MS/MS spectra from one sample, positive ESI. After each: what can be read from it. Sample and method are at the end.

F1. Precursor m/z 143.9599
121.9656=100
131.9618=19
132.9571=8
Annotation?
Reads as inorganic or metal-containing ion. A better scan would help confirm this. tR 9.7 min.

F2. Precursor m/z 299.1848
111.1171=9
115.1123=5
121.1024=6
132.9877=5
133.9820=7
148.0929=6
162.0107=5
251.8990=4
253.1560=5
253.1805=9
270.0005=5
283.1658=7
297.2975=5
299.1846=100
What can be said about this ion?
Ion formula probably C16H27O5+. A better scan would help confirm this. tR 9.8 min.

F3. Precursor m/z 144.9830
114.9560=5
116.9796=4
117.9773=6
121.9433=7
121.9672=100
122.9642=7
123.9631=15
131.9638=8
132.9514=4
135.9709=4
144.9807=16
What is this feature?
Reads as inorganic or metal-containing ion. tR 9.9 min.
